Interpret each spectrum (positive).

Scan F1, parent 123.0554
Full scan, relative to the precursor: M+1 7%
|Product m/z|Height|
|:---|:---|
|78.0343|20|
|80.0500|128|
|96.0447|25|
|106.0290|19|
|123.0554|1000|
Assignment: [M+H]+ of C6H6N2O; probably Nicotinamide, NC(=O)c1cccnc1 or a near isomer. Likely class: Pyridines and derivatives. (p = 0.73). tR 44 s. Collision energy 30.
Peaks: 78.0343 = C5H4N+ loss of CH3NO; 80.0500 = C5H6N+ loss of HNCO; 96.0447 = C5H6NO+ loss of HCN; 106.0290 = C6H4NO+ loss of NH3; 123.0554 = C6H7N2O+ precursor
Ranked candidates for C6H6N2O [M+H]+: 0.22 Nicotinamide, NC(=O)c1cccnc1; 0.78 none of these

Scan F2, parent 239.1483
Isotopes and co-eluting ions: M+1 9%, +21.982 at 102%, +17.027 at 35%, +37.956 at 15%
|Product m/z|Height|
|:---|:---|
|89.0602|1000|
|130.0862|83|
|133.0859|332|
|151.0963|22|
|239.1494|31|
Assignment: [M+H]+ of C10H22O6, probably pentaethylene glycol, OCCOCCOCCOCCOCCO. Likely class: Organooxygen compounds. (p = 0.90). tR 44 s. Collision energy 30.
Peaks: 89.0602 = C4H9O2+ (*CCOCCO); 133.0859 = C6H13O3+ (*CCOCCOCCO); 239.1494 = C10H23O6+ precursor
Ranked candidates for C10H22O6 [M+H]+: 0.90 pentaethylene glycol, OCCOCCOCCOCCOCCO; 0.10 none of these

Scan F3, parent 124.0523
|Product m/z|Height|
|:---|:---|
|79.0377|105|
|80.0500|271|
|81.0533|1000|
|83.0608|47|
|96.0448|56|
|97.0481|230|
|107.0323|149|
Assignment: By mass alone: 96.0448 C5H6NO+, 80.0500 C5H6N+. No formula scored well. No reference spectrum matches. The spectrum may be mixed. tR 45 s. Collision energy 30.

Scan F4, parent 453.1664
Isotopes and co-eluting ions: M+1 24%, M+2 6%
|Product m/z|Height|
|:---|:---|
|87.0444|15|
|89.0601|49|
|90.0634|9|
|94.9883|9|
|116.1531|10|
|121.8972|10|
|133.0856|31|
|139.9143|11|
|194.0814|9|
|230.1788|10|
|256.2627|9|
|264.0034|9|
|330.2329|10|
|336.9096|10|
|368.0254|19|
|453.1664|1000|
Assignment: Best ion formula, uncertain: C24H30KO6+. This scan alone may not settle the call. tR 45 s. Collision energy 30.

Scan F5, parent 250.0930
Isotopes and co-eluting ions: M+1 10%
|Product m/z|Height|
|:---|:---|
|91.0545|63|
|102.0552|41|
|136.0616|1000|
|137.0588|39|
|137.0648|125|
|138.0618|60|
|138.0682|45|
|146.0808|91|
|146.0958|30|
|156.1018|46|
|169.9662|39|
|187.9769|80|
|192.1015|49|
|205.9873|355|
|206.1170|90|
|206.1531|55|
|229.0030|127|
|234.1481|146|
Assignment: Composition C10H12N5O3+; not identified further. (p = 0.92). tR 45 s. Collision energy 30.
Peaks: 91.0545 = C7H7+; 102.0552 = C4H8NO2+; 136.0616 = C5H6N5+
Ranked candidates: 0.30 Adenosine, Nc1ncnc2c1ncn2C1OC(CO)C(O)C1O as [M+H-H2O]+; 0.06 Nc1ncnc2c1ncn2C1OC(CO)C=C1O as [M+H]+; 0.04 Nc1ncnc2c1ncn2C1C=C(O)C(CO)O1 as [M+H]+ (in silico); 0.60 none of these

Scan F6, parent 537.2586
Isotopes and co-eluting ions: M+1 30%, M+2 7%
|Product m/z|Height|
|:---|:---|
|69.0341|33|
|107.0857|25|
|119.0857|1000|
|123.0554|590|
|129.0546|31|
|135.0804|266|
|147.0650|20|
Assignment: Formula candidates: C30H37N2O7+, score 0.84. Under C30H37N2O7+: peaks explained: 135.0804 C9H11O+, 123.0554 C6H7N2O+, 119.0857 C9H11+. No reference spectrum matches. tR 46 s. Collision energy 30.

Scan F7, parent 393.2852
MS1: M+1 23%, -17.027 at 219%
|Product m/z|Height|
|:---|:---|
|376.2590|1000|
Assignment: Best ion formula, uncertain: C21H37N4O3+. This scan alone may not settle the call. (p = 0.76). tR 46 s. Collision energy 30.
Peaks: 376.2590 = C21H34N3O3+ loss of NH3
Ranked candidates for C21H33N3O3 [M+NH4]+: 0.28 CC(C)(C)C(=O)Nc1cc(NC(=O)C(C)(C)C)cc(NC(=O)C(C)(C)C)c1; 0.04 CC(C)(C)C(=O)Nc1ccc(NC(=O)C(C)(C)C)c(NC(=O)C(C)(C)C)c1; 0.03 CC(C)CC(=O)Nc1cc(NC(=O)C(C)(C)C)cc(NC(=O)C(C)(C)C)c1; 0.65 none of these

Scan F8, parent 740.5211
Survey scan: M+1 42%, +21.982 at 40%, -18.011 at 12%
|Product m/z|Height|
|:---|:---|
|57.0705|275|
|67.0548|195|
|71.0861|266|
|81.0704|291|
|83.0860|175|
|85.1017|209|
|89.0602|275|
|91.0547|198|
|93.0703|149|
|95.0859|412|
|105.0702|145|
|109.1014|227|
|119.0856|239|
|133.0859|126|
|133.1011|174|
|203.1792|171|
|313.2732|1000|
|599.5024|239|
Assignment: C41H75NO8P+; most likely C41H74NO8P as [M+H]+. No structure assigned. Likely class: Glycerophospholipids. (p = 0.99). tR 46 s. Collision energy 30.
Peaks: 57.0705 = C4H9+; 67.0548 = C5H7+; 71.0861 = C5H11+; 81.0704 = C6H9+; 83.0860 = C6H11+; 85.1017 = C6H13+; 91.0547 = C7H7+; 93.0703 = C7H9+; 95.0859 = C7H11+; 105.0702 = C8H9+; 109.1014 = C8H13+; 119.0856 = C9H11+; 133.1011 = C10H13+; 203.1792 = C15H23+; 313.2732 = C19H37O3+; 599.5024 = C39H67O4+

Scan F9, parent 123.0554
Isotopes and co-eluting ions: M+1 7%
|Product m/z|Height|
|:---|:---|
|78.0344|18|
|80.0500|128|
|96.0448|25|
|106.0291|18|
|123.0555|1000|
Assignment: [M+H]+ of C6H6N2O; probably Nicotinamide, NC(=O)c1cccnc1 or a near isomer. Likely class: Pyridines and derivatives. (p = 0.73). tR 47 s. Collision energy 30.
Peaks: 78.0344 = C5H4N+ loss of CH3NO; 80.0500 = C5H6N+ loss of HNCO; 96.0448 = C5H6NO+ loss of HCN; 106.0291 = C6H4NO+ loss of NH3; 123.0555 = C6H7N2O+ precursor
Ranked candidates for C6H6N2O [M+H]+: 0.45 Nicotinamide, NC(=O)c1cccnc1; 0.55 none of these

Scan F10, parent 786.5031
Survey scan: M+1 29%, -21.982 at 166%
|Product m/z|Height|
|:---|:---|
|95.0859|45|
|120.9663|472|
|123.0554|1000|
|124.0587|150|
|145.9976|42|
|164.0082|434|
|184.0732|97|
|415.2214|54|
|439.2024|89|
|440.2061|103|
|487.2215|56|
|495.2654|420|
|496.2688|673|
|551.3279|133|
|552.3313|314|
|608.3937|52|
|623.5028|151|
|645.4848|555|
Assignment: Best ion formula, uncertain: C43H74NNaO8P+. tR 48 s. Collision energy 30.

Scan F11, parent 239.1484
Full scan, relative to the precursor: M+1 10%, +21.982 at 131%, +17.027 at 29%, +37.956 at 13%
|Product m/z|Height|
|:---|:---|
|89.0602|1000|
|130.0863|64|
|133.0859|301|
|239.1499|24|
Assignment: [M+H]+ of C10H22O6, probably pentaethylene glycol, OCCOCCOCCOCCOCCO. Likely class: Organooxygen compounds. (p = 0.90). tR 48 s. Collision energy 30.
Peaks: 89.0602 = C4H9O2+ (*CCOCCO); 133.0859 = C6H13O3+ (*CCOCCOCCO); 239.1499 = C10H23O6+ precursor
Ranked candidates for C10H22O6 [M+H]+: 0.90 pentaethylene glycol, OCCOCCOCCOCCOCCO; 0.10 none of these

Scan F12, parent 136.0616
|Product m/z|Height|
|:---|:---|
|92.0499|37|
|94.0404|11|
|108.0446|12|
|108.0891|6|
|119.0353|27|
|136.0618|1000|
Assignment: Composition C5H6N5+; not identified further. tR 48 s. Collision energy 30.

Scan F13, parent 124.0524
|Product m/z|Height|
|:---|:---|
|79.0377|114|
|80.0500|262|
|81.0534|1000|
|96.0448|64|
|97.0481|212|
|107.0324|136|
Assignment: By mass alone: 96.0448 C5H6NO+, 80.0500 C5H6N+. No formula scored well. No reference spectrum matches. The spectrum may be mixed. tR 48 s. Collision energy 30.

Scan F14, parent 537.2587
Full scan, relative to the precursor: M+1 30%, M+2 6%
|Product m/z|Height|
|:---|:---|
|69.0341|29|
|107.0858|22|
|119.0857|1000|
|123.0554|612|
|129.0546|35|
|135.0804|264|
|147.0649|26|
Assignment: Formula candidates: C30H37N2O7+, score 0.80. Under C30H37N2O7+: fragment formulas: 135.0804 C9H11O+, 123.0554 C6H7N2O+, 119.0857 C9H11+. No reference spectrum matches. tR 49 s. Collision energy 30.

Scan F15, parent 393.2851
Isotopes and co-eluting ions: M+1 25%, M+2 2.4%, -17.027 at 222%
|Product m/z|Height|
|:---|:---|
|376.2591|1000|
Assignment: [M+NH4]+ of C21H33N3O3; best candidate, uncertain: CC(C)(C)C(=O)Nc1cc(NC(=O)C(C)(C)C)cc(NC(=O)C(C)(C)C)c1. Likely class: Benzene and substituted derivatives. This scan alone may not settle the call. (p = 0.55). tR 50 s. Collision energy 30.
Peaks: 376.2591 = C21H34N3O3+ loss of NH3
Ranked candidates for C21H33N3O3 [M+NH4]+: 0.55 CC(C)(C)C(=O)Nc1cc(NC(=O)C(C)(C)C)cc(NC(=O)C(C)(C)C)c1; 0.45 none of these

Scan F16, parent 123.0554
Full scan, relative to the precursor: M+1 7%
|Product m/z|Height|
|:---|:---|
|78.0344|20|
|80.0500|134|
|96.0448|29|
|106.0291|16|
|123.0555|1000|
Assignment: [M+H]+ of C6H6N2O; probably Nicotinamide, NC(=O)c1cccnc1 or a near isomer. Likely class: Pyridines and derivatives. (p = 0.73). tR 51 s. Collision energy 30.
Peaks: 78.0344 = C5H4N+ loss of CH3NO; 80.0500 = C5H6N+ loss of HNCO; 96.0448 = C5H6NO+ loss of HCN; 106.0291 = C6H4NO+ loss of NH3; 123.0555 = C6H7N2O+ precursor
Ranked candidates for C6H6N2O [M+H]+: 0.45 Nicotinamide, NC(=O)c1cccnc1; 0.55 none of these

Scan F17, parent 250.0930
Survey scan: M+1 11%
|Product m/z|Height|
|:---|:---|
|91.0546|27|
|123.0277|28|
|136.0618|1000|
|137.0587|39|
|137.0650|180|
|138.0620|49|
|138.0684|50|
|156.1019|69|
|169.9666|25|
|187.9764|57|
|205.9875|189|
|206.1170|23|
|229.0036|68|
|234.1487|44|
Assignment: Composition C10H12N5O3+; not identified further. (p = 0.92). tR 51 s. Collision energy 30.
Peaks: 136.0618 = C5H6N5+
Ranked candidates: 0.30 Adenosine, Nc1ncnc2c1ncn2C1OC(CO)C(O)C1O as [M+H-H2O]+; 0.06 Nc1ncnc2c1ncn2C1OC(CO)C=C1O as [M+H]+; 0.04 Nc1ncnc2c1ncn2C1C=C(O)C(CO)O1 as [M+H]+ (in silico); 0.60 none of these

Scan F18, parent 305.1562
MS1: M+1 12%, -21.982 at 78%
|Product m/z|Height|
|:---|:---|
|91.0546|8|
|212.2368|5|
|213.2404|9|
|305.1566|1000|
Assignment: Composition C12H26NaO7+; not identified further. Another ion of the same compound would help confirm this. tR 52 s. Collision energy 30.

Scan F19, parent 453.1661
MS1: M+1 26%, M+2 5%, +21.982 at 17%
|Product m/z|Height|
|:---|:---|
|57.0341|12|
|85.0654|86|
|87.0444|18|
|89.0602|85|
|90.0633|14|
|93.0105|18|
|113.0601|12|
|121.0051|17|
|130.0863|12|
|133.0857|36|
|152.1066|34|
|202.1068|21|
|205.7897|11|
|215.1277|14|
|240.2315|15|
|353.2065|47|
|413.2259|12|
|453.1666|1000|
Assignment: Best ion formula, uncertain: C24H30KO6+. This scan alone may not settle the call. (p = 0.69). tR 53 s. Collision energy 30.
Peaks: 57.0341 = C3H5O+; 85.0654 = C5H9O+; 87.0444 = C4H7O2+; 93.0105 = C4H6K+; 113.0601 = C6H9O2+; 121.0051 = C5H6KO+; 215.1277 = C11H19O4+; 453.1666 = C24H30KO6+ precursor

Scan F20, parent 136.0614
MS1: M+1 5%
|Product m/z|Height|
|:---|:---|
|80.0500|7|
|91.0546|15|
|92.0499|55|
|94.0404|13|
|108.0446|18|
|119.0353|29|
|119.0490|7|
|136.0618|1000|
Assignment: Composition C5H6N5+; not identified further. tR 53 s. Collision energy 30.

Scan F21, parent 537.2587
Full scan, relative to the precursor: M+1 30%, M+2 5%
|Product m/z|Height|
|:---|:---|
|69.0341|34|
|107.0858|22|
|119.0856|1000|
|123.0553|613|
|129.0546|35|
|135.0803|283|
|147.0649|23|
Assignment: Formula candidates: C30H37N2O7+, score 0.84. Under C30H37N2O7+: main product ions: 135.0803 C9H11O+, 123.0553 C6H7N2O+, 119.0856 C9H11+. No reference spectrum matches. tR 53 s. Collision energy 30.

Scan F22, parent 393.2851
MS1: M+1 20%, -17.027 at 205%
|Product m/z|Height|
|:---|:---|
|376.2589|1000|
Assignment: Best ion formula, uncertain: C21H37N4O3+. (p = 0.78). tR 54 s. Collision energy 30.
Peaks: 376.2589 = C21H34N3O3+ loss of NH3
Ranked candidates for C21H33N3O3 [M+NH4]+: 0.38 CC(C)(C)C(=O)Nc1cc(NC(=O)C(C)(C)C)cc(NC(=O)C(C)(C)C)c1; 0.05 CC(C)(C)C(=O)Nc1ccc(NC(=O)C(C)(C)C)c(NC(=O)C(C)(C)C)c1; 0.04 CC(C)CC(=O)Nc1cc(NC(=O)C(C)(C)C)cc(NC(=O)C(C)(C)C)c1; 0.53 none of these

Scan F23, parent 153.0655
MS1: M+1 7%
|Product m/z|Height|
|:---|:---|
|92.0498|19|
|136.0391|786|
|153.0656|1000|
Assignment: C7H9N2O2+; most likely C7H8N2O2 as [M+H]+. No structure assigned. (p = 0.88). tR 55 s. Collision energy 30.
Peaks: 136.0391 = C7H6NO2+ loss of NH3; 153.0656 = C7H9N2O2+ precursor
Ranked candidates for C7H8N2O2 [M+H]+: 0.41 N1-Methyl-4-pyridone-3-carboxamide, Cn1ccc(=O)c(C(N)=O)c1; 0.59 none of these

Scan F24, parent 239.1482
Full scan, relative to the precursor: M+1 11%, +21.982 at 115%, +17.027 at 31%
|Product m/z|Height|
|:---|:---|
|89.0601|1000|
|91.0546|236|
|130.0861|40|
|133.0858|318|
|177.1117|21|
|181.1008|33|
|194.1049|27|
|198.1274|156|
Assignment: [M+H]+ of C10H22O6, probably pentaethylene glycol, OCCOCCOCCOCCOCCO. Likely class: Organooxygen compounds. (p = 0.74). tR 55 s. Collision energy 30.
Peaks: 89.0601 = C4H9O2+ (*CCOCCO); 91.0546 = C7H7+; 133.0858 = C6H13O3+ (*CCOCCOCCO)
Ranked candidates for C10H22O6 [M+H]+: 0.74 pentaethylene glycol, OCCOCCOCCOCCOCCO; 0.26 none of these

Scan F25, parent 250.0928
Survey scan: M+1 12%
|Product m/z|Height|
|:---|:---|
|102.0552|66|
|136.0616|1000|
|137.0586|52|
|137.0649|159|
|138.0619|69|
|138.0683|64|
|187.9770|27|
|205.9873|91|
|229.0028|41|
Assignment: Composition C10H12N5O3+; not identified further. (p = 0.92). tR 55 s. Collision energy 30.
Peaks: 102.0552 = C4H8NO2+; 136.0616 = C5H6N5+
Ranked candidates: 0.30 Adenosine, Nc1ncnc2c1ncn2C1OC(CO)C(O)C1O as [M+H-H2O]+; 0.06 Nc1ncnc2c1ncn2C1OC(CO)C=C1O as [M+H]+; 0.04 Nc1ncnc2c1ncn2C1C=C(O)C(CO)O1 as [M+H]+ (in silico); 0.60 none of these

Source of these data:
Organism or sample type: Mus musculus
Acquired on: Thermo Q Exactive HF-X Orbitrap
Method: HILIC positive mode
Material: Liver
Genotype: wild type
Extract: acetonitrile/methanol/water 4/4/2
Treatment: fed (control)
This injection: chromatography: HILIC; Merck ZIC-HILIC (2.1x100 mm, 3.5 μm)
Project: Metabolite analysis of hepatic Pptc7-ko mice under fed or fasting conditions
